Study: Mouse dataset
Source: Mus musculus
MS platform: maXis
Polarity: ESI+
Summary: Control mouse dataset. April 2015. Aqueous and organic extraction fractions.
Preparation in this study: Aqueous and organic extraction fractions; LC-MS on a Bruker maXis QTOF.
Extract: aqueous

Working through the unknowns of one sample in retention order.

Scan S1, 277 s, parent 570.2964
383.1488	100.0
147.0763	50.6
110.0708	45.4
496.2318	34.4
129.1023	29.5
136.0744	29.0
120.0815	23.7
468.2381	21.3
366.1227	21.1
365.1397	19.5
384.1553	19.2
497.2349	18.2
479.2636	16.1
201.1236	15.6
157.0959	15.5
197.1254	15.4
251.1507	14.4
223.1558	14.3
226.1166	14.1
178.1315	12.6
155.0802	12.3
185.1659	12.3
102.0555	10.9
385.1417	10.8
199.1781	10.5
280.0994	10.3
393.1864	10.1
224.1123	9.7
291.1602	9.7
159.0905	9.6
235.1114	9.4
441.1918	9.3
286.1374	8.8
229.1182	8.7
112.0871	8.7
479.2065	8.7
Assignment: Fragments with one fitting formula: 102.0555 C4H8NO2+.

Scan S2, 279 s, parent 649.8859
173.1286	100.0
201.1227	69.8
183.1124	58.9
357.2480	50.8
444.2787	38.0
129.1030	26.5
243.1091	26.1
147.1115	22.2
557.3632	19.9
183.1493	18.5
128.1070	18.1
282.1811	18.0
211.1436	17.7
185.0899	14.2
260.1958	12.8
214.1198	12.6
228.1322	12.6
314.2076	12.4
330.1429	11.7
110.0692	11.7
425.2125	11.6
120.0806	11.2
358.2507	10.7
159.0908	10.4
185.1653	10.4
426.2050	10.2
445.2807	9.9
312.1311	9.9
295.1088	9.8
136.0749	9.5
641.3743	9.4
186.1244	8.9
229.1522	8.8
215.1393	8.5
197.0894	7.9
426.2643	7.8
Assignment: Fragments with one fitting formula: 147.1115 C6H15N2O2+, 129.1030 C6H13N2O+, 120.0806 C8H10N+.

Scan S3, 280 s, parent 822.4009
268.1643	100.0 = C13H22N3O3+
544.2736	91.8
279.1342	90.1
169.0968	74.2 = C8H13N2O2+
445.2089	57.9
277.1175	37.8
516.2812	34.9
240.1711	32.7 = C12H22N3O2+
546.2861	32.4
545.2763	30.8
356.1590	30.6
249.1217	26.8 = C13H17N2O3+
280.1352	21.4
374.1754	20.0
129.1019	19.7 = C6H13N2O+
427.1960	19.6
397.2087	19.0
141.1017	16.6 = C7H13N2O+
446.2107	15.3
379.1927	14.7
186.1236	14.5 = C8H16N3O2+
357.1609	13.8
526.2601	13.3
136.0767	12.8 = C8H10NO+
269.1680	12.2
351.2053	12.0 = C22H27N2O2+
498.2684	11.1
378.2024	10.9
110.0713	10.5 = C5H8N3+
428.1974	10.2
229.1176	9.9
231.1173	9.7
369.2173	9.4
398.2099	9.1
822.3981	9.1 = C41H56N7O11+ precursor
387.2338	9.0
Assignment: Ion C41H56N7O11+, likely [M+H]+ of C41H55N7O11; structure open. Class: Carboxylic acids and derivatives. (p = 0.85)

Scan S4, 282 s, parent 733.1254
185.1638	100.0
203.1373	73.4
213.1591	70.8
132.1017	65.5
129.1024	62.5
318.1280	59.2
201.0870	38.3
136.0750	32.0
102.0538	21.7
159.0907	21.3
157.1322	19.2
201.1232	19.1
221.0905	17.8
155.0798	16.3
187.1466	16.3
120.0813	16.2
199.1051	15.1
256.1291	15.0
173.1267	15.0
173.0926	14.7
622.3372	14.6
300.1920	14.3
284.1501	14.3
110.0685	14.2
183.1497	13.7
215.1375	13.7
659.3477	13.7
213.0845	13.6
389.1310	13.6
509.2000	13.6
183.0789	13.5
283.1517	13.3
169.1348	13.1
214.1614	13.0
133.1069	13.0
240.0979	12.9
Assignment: Fragments with one fitting formula: 120.0813 C8H10N+, 102.0538 C4H8NO2+.

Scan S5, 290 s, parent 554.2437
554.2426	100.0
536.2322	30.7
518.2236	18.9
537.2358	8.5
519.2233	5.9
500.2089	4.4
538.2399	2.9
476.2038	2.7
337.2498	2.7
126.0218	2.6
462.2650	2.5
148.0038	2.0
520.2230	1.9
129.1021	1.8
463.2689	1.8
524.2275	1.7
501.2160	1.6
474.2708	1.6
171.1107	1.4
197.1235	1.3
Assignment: Neutral losses: H2O to 536.2322, 2 H2O to 518.2236, 3 H2O to 500.2089.

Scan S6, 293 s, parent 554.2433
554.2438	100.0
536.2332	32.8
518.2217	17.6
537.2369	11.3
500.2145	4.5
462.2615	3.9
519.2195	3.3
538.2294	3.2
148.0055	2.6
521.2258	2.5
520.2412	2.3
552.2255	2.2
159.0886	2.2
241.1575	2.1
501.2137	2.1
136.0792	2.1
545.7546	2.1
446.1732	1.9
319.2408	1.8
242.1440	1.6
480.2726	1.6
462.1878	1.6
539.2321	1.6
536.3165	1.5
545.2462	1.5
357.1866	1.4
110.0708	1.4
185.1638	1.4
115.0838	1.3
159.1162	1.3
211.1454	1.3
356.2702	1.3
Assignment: Neutral losses: H2O to 536.2332, 2 H2O to 518.2217, 3 H2O to 500.2145.

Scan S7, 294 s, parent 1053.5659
538.2780	100.0
480.2753	88.0
481.2786	40.6
462.2635	39.5
539.2835	30.7
520.2667	22.5
463.2689	17.2
126.0210	16.2 = C2H8NO3S+
337.2504	14.7
997.4886	13.9
498.2850	13.0
998.4960	12.9
502.2538	11.3
482.2751	10.1
500.2122	9.5
148.0023	9.4
540.2791	8.4
503.2567	7.6
999.4831	7.2
518.2208	6.9
521.2715	6.9
1034.5175	6.7
355.2630	6.4
979.4693	6.2
464.2664	6.1
536.2317	5.7
1016.5072	5.3
499.2868	5.2
1015.4999	5.1
483.2758	4.7
560.2542	4.5
1051.5146	4.5
980.4944	4.4
484.2471	4.3
501.2225	4.3
981.4878	4.2
Assignment: Ion formula C52H90N2NaO14S2+; adduct and structure open. Class: Steroids and steroid derivatives. (p = 1.00)

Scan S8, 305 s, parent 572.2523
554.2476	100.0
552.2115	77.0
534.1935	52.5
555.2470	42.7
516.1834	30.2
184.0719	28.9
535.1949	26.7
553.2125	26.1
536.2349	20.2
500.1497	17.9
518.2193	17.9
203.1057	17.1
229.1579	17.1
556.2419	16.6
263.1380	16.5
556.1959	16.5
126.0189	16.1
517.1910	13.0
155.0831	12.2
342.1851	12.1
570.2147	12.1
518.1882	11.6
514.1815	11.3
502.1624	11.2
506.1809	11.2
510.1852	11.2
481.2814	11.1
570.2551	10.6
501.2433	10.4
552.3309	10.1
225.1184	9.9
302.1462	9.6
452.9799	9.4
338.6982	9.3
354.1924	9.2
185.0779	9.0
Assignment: Neutral losses: 2 H2O to 536.2349, 3 H2O to 518.2193. Fragments with one fitting formula: 126.0189 C5H4NO3+.

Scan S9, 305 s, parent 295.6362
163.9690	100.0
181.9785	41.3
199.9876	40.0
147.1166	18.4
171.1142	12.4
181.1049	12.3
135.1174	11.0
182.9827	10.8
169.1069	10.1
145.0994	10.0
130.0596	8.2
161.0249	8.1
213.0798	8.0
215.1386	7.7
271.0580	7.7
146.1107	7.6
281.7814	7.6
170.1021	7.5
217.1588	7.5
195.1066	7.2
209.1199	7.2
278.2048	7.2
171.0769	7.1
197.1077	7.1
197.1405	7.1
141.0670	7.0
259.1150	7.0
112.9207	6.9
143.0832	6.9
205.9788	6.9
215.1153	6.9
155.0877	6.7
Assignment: Unassigned.

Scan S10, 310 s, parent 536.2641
148.0035	100.0
411.2492	90.3
518.2517	32.9 = C26H41NNaO6S+ (H2O lost)
536.2634	32.2 = C26H43NNaO7S+ precursor
412.2531	23.5
393.2394	14.6
519.2573	13.4
534.2179	12.1
126.0222	8.0 = C2H8NO3S+
500.2425	7.8
413.2566	6.5
502.2534	6.0
335.2370	5.8
520.2628	5.6
353.2457	5.4
394.2398	5.2
149.0064	5.0
460.2529	4.5 = C26H38NO4S+ (H5NaO3 lost)
336.2381	4.2 = C16H34NO6+
516.2059	4.2
517.2141	4.1
Assignment: Tentatively CC(CCC(=O)NCCS(=O)(=O)O)C1CCC2C3C(O)CC4CC(O)CCC4(C)C3CC(=O)C12C or a related isomer (C26H43NO7S, [M+Na]+). Class: Steroids and steroid derivatives. (p = 0.61)

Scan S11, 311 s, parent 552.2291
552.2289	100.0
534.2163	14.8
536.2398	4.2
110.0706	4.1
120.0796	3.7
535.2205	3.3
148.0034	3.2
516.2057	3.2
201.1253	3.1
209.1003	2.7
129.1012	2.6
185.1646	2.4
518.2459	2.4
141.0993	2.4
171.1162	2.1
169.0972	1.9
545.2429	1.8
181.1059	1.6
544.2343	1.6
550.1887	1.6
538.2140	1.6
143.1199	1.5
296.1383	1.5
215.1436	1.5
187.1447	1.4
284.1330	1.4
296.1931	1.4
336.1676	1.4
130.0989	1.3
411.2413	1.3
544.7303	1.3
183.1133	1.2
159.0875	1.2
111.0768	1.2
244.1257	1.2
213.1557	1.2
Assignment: Ranked ion formulas (unconfirmed): C27H35N3NaO8+, score 0.19; C20H40N3NaO11P+, score 0.13. Neutral losses: H2O to 534.2163, 2 H2O to 516.2057.

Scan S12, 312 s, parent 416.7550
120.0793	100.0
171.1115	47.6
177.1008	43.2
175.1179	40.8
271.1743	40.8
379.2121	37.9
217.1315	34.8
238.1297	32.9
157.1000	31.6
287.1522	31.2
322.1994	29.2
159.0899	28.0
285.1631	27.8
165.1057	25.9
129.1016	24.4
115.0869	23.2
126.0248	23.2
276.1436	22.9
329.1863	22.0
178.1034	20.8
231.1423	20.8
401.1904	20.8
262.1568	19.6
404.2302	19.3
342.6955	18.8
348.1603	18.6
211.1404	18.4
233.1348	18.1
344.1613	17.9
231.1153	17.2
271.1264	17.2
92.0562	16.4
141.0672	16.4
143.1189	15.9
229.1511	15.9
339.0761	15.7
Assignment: Fragments with one fitting formula: 143.1189 C7H15N2O+, 115.0869 C5H11N2O+.

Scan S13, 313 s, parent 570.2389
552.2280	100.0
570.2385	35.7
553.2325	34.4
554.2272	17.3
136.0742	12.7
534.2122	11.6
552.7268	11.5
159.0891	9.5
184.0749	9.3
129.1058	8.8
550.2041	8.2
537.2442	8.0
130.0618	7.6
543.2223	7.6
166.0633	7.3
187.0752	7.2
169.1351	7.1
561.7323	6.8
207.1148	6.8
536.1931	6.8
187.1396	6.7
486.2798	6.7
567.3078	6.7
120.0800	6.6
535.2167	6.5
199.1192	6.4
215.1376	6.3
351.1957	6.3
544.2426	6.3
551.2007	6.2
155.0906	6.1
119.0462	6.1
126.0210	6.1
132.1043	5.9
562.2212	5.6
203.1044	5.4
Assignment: Ranked ion formulas (unconfirmed): C23H40NO15+, score 0.72; C36H32N3O4+, score 0.11. The first would be C23H39NO15 as [M+H]+. Under C23H40NO15+: assigned ions: 552.2280 C23H38NO14+, 543.2223 C22H39O15+, 536.1931 C22H34NO14+, 534.2122 C23H36NO13+, 207.1148 C16H15+, 203.1044 C13H15O2+, 187.0752 C12H11O2+, 184.0749 C12H10NO+, 166.0633 C12H8N+, 136.0742 C8H10NO+, 120.0800 C8H10N+. Neutral losses: H2O to 552.2280.

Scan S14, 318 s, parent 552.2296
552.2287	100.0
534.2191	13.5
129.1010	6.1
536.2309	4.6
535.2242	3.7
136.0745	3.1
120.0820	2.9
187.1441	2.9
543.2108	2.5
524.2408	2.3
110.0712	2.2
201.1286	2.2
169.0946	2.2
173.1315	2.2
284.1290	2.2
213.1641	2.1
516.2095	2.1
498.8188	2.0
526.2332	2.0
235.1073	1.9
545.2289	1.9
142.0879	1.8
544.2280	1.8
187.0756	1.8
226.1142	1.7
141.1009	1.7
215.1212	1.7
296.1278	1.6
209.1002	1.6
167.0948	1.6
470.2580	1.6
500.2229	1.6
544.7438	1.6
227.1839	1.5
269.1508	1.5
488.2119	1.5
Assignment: Ranked ion formulas (unconfirmed): C27H33F3N3O6+, score 0.12. Neutral losses: H2O to 534.2191, 2 H2O to 516.2095, CH2O2 + H2O to 488.2119.

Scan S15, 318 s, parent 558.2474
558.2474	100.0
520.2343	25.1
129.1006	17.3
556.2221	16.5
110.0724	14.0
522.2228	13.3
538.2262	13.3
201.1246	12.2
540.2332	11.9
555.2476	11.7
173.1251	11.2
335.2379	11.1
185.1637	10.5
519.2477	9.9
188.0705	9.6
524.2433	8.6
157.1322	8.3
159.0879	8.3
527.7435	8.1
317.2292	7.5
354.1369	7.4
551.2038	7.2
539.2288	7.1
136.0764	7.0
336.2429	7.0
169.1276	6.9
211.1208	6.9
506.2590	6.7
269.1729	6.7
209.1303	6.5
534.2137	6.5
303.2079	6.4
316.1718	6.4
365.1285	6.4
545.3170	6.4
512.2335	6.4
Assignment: Neutral losses: H2O to 540.2332, 2 H2O to 522.2228.

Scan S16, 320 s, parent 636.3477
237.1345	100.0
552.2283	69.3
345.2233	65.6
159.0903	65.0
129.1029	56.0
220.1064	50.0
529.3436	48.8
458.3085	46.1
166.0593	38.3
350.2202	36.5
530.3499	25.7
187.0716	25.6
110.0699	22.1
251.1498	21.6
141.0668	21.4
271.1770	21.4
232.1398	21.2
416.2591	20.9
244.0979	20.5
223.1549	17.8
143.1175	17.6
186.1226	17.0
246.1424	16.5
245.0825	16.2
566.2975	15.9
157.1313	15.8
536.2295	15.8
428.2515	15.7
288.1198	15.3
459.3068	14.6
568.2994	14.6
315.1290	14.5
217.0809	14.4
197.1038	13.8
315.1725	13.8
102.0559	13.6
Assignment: Fragments with one fitting formula: 129.1029 C6H13N2O+, 102.0559 C4H8NO2+.
